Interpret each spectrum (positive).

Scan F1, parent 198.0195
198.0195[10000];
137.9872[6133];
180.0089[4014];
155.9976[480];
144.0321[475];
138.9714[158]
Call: The ion is C6H9NNaO3S+. Another ion of the same compound would help confirm this. Elutes at 7.7 min.

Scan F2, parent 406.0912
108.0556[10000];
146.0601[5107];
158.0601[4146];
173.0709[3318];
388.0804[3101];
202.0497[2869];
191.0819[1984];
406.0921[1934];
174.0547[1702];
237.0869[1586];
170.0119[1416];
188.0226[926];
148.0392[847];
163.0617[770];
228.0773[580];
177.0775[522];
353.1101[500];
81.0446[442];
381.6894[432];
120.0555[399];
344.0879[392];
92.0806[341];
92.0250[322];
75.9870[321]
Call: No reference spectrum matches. Candidate ion formulas, none certain: C14H20N3O9S+ (88% of fragment height). If right, neutral C14H19N3O9S, [M+H]+. Under C14H20N3O9S+: assigned ions: 388.0804 C14H18N3O8S+, 237.0869 C11H13N2O4+, 191.0819 C10H11N2O2+, 188.0226 C3H10NO6S+, 174.0547 C10H8NO2+, 173.0709 C10H9N2O+, 170.0119 C3H8NO5S+, 158.0601 C10H8NO+, 148.0392 C8H6NO2+, 146.0601 C9H8NO+, 108.0556 C5H6N3+, 81.0446 C4H5N2+. Mass differences fit H2O to 388.0804. Elutes at 7.9 min.

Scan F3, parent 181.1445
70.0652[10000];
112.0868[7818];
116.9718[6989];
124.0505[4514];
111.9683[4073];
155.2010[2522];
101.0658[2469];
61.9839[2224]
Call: Ion C9H17N4+, likely [M+H]+ of C9H16N4; structure open. Elutes at 7.7 min.

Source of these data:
Organism: Homo sapiens
Preparation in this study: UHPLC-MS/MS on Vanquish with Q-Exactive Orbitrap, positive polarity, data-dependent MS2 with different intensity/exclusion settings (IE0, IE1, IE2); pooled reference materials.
This injection: method: LC-MS/MS positive, data-dependent MS2 setting IE1; material: serum (reference material SRM 971)
Title: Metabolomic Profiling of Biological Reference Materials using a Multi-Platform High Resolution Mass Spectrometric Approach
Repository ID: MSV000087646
